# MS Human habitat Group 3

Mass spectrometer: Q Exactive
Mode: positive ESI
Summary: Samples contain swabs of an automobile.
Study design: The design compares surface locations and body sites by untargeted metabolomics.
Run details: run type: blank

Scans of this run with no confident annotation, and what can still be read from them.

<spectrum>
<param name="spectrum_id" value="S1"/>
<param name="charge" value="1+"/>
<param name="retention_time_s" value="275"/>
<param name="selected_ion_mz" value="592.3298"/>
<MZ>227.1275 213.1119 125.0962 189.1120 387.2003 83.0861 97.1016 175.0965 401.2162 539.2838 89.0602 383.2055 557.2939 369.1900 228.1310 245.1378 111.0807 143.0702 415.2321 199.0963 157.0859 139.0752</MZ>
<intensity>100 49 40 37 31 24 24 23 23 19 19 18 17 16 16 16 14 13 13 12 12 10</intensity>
<label>"C12H19O4+" "C11H17O4+" "" "C9H17O4+" "C19H31O8+" "C6H11+" "C7H13+" "C8H15O4+" "C20H33O8+" "C28H43O10+ (2 H2O + NH3 lost)" "C4H9O2+" "C20H31O7+" "C28H45O11+ (H2O + NH3 lost)" "C19H29O7+" "" "C12H21O5+" "C7H11O+" "C7H11O3+" "C21H35O8+" "C10H15O4+" "C8H13O3+" "C8H11O2+"</label>
</spectrum>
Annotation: Ion formula probably C28H50NO12+.

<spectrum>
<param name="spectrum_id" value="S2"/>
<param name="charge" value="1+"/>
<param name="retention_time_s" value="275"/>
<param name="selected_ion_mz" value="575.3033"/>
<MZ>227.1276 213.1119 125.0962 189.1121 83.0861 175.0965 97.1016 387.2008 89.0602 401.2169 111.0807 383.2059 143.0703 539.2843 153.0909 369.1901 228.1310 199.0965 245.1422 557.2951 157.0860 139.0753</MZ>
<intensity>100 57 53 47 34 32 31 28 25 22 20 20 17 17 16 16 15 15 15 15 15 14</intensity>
<label>"C12H19O4+" "C11H17O4+" "" "C9H17O4+" "C6H11+" "C8H15O4+" "C7H13+" "C19H31O8+" "C4H9O2+" "C20H33O8+" "C7H11O+" "C20H31O7+" "C7H11O3+" "C28H43O10+ (2 H2O lost)" "C9H13O2+" "C19H29O7+" "" "C10H15O4+" "" "C28H45O11+ (H2O lost)" "C8H13O3+" "C8H11O2+"</label>
</spectrum>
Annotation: Ion formula probably C28H47O12+.

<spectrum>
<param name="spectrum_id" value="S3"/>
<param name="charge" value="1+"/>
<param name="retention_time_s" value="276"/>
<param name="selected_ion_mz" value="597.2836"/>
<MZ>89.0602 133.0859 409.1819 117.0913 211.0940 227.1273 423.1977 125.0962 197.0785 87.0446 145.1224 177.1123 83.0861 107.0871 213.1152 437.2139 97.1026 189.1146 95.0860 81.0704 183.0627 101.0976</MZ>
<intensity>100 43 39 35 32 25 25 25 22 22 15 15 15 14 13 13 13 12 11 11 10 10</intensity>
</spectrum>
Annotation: Low-mass fragments fit 145.1224 C8H17O2+, 133.0859 C6H13O3+, 117.0913 C6H13O2+, 95.0860 C7H11+, 89.0602 C4H9O2+, 87.0446 C4H7O2+, 83.0861 C6H11+, 81.0704 C6H9+. Often a marker: 133.0859 (polyethylene glycol unit), 89.0602 (polyethylene glycol unit); isomers are possible. Formula: undetermined. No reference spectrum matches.

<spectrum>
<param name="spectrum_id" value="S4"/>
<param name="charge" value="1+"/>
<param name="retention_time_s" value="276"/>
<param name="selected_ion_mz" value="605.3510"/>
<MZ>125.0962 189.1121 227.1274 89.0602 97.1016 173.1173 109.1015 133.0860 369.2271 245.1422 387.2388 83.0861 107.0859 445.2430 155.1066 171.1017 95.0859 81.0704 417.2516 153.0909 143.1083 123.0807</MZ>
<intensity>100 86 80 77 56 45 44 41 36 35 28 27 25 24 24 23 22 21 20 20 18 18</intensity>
<label>"" "C9H17O4+" "C12H19O4+" "C4H9O2+" "C7H13+" "C9H17O3+" "C8H13+" "C6H13O3+" "C20H33O6+" "" "C20H35O7+" "C6H11+" "C8H11+" "C22H37O9+" "C9H15O2+" "C9H15O3+" "C7H11+" "C6H9+" "" "C9H13O2+" "" ""</label>
</spectrum>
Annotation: Ion formula probably C30H53O12+.

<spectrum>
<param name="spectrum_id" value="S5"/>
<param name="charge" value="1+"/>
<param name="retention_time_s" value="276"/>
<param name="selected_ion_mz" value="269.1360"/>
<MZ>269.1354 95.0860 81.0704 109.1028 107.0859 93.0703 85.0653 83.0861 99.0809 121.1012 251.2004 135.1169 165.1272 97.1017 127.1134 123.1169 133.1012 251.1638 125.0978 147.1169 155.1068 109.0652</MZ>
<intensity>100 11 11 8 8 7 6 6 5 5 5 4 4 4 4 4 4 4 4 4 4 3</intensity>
<label>"precursor" "C7H11+" "C6H9+" "" "C8H11+" "C7H9+" "C5H9O+" "C6H11+" "C6H11O+" "C9H13+" "" "C10H15+" "C11H17O+" "C7H13+" "" "C9H15+" "C10H13+" "" "" "C11H15+" "C9H15O2+" "C7H9O+"</label>
</spectrum>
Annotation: Ion formula probably C12H22NaO5+.

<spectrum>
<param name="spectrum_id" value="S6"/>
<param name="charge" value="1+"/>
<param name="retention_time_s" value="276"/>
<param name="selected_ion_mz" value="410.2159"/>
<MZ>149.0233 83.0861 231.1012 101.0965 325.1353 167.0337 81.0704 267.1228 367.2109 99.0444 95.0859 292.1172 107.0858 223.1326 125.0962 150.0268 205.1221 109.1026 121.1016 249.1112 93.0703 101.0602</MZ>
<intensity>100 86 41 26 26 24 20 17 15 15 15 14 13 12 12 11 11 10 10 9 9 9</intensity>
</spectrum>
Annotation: Likely metal adduct ion.

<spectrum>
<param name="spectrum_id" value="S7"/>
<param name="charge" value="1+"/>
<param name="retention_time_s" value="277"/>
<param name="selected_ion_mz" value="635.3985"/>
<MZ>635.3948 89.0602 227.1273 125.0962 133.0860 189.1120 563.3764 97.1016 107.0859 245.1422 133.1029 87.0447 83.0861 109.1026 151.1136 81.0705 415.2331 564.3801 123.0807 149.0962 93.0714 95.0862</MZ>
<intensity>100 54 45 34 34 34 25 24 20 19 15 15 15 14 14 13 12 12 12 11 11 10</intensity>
<label>"precursor" "C4H9O2+" "C12H19O4+" "" "C6H13O3+" "C9H17O4+" "C27H56NaO10+ (C3H4O2 lost)" "C7H13+" "C8H11+" "" "" "C4H7O2+" "C6H11+" "" "" "C6H9+" "" "" "" "C10H13O+" "" "C7H11+"</label>
</spectrum>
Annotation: Ion formula probably C30H60NaO12+. Another ion of the same compound would help confirm this.

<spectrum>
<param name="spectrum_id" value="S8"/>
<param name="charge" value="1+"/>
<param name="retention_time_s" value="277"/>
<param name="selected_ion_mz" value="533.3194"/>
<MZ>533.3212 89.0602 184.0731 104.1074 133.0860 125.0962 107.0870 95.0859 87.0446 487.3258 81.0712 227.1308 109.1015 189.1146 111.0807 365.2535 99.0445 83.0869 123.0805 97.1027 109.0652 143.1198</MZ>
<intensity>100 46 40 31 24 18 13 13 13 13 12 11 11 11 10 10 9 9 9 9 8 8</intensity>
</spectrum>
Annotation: Low-mass fragments fit 133.0860 C6H13O3+, 111.0807 C7H11O+, 109.1015 C8H13+, 109.0652 C7H9O+, 104.1074 C5H14NO+, 99.0445 C5H7O2+, 95.0859 C7H11+, 89.0602 C4H9O2+, 87.0446 C4H7O2+. Often a marker: 133.0860 (polyethylene glycol unit), 104.1074 (choline), 89.0602 (polyethylene glycol unit); isomers are possible. Formula: undetermined. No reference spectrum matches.

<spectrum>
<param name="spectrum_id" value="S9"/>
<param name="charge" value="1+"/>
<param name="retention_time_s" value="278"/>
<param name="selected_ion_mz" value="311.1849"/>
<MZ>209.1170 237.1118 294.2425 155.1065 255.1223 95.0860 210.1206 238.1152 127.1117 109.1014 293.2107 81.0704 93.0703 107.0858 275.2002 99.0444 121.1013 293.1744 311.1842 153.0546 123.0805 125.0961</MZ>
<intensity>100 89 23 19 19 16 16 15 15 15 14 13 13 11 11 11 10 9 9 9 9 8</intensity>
<label>"C12H17O3+" "C13H17O4+ (C4H10O lost)" "" "C9H15O2+" "C13H19O5+ (C4H8 lost)" "C7H11+" "" "" "C8H15O+" "C8H13+" "" "C6H9+" "C7H9+" "C8H11+" "" "C5H7O2+" "C9H13+" "C17H25O4+ (H2O lost)" "precursor" "C8H9O3+" "" ""</label>
</spectrum>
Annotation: Ion C17H27O5+, likely [M+H]+ of C17H26O5; structure open.

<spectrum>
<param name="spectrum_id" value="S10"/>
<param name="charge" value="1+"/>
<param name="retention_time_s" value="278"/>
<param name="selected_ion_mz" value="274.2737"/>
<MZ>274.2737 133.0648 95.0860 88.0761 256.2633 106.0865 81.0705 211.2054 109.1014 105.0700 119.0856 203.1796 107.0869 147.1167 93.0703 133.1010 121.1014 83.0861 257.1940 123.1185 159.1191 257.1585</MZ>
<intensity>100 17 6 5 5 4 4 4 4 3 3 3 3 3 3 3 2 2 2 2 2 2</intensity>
<label>"precursor" "" "C7H11+" "" "C16H34NO+ (H2O lost)" "" "C6H9+" "C14H27O+ (C2H9NO lost)" "C8H13+" "" "" "" "" "" "C7H9+" "" "C9H13+" "C6H11+" "" "" "" ""</label>
</spectrum>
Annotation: Ion formula C16H36NO2+; adduct and structure open.

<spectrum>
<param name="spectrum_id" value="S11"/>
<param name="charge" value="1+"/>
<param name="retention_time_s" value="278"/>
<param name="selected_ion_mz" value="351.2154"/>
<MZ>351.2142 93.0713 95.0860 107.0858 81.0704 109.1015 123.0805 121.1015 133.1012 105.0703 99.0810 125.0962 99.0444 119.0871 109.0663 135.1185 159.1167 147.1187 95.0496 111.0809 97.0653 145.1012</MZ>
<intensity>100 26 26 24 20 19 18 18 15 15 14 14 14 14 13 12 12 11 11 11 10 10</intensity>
<label>"precursor" "" "C7H11+" "C8H11+" "C6H9+" "C8H13+" "" "C9H13+" "C10H13+" "C8H9+" "C6H11O+" "" "C5H7O2+" "" "" "" "C12H15+" "" "C6H7O+" "C7H11O+" "C6H9O+" "C11H13+"</label>
</spectrum>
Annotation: Ion formula probably C18H32NaO5+.

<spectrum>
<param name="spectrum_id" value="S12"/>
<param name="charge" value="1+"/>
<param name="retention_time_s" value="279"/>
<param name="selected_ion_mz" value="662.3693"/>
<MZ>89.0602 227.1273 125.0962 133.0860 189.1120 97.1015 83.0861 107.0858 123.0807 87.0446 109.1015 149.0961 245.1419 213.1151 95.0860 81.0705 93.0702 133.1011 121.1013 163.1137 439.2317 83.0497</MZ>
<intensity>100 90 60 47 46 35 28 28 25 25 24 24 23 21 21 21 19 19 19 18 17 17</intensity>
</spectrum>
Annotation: Low-mass fragments fit 149.0961 C10H13O+, 133.1011 C10H13+, 133.0860 C6H13O3+, 121.1013 C9H13+, 109.1015 C8H13+, 107.0858 C8H11+, 97.1015 C7H13+, 95.0860 C7H11+, 93.0702 C7H9+, 89.0602 C4H9O2+, 87.0446 C4H7O2+, 83.0861 C6H11+, 83.0497 C5H7O+, 81.0705 C6H9+. Often a marker: 133.0860 (polyethylene glycol unit), 89.0602 (polyethylene glycol unit); isomers are possible. Tentative formulas, best first: C39H52NO8+, score 0.21. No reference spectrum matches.

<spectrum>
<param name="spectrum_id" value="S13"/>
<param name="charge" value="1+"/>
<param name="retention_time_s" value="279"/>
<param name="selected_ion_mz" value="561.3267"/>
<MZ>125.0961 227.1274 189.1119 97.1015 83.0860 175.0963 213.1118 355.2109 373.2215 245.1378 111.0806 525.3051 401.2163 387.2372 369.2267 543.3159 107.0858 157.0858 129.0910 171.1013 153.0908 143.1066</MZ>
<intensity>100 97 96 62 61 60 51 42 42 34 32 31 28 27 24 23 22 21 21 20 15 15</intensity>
<label>"" "C12H19O4+" "C9H17O4+" "C7H13+" "C6H11+" "C8H15O4+" "C11H17O4+" "C19H31O6+" "C19H33O7+" "C12H21O5+" "C7H11O+" "C28H45O9+ (2 H2O lost)" "C20H33O8+" "C20H35O7+" "C20H33O6+" "C28H47O10+ (H2O lost)" "C8H11+" "C8H13O3+" "C7H13O2+" "C9H15O3+" "C9H13O2+" "C8H15O2+"</label>
</spectrum>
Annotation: Ion formula probably C28H49O11+.

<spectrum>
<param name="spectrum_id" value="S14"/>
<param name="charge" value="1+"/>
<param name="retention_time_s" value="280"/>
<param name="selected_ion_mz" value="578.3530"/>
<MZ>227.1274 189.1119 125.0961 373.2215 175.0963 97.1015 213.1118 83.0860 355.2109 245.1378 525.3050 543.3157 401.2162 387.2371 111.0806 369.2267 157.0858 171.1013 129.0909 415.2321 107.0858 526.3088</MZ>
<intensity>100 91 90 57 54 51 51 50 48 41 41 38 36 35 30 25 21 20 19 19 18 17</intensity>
<label>"C12H19O4+" "C9H17O4+" "" "C19H33O7+" "C8H15O4+" "C7H13+" "C11H17O4+" "C6H11+" "C19H31O6+" "C12H21O5+" "C28H45O9+ (2 H2O + NH3 lost)" "C28H47O10+ (H2O + NH3 lost)" "C20H33O8+" "C20H35O7+" "C7H11O+" "C20H33O6+" "C8H13O3+" "C9H15O3+" "C7H13O2+" "C21H35O8+" "C8H11+" ""</label>
</spectrum>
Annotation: Ion formula probably C28H52NO11+.

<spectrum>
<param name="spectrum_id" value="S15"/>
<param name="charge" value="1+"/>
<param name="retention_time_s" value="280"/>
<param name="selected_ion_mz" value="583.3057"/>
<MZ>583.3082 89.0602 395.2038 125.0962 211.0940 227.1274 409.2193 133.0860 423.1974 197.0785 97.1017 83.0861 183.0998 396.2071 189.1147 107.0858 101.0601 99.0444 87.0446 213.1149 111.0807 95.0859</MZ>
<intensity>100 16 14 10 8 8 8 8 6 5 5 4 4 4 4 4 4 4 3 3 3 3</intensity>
<label>"precursor" "C4H9O2+" "C19H32NaO7+" "" "C9H16NaO4+" "C12H19O4+" "C20H34NaO7+" "C6H13O3+" "" "C8H14NaO4+" "C7H13+" "C6H11+" "C8H16NaO3+" "" "" "C8H11+" "C5H9O2+" "C5H7O2+" "C4H7O2+" "" "C7H11O+" "C7H11+"</label>
</spectrum>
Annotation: Ion formula probably C28H48NaO11+.
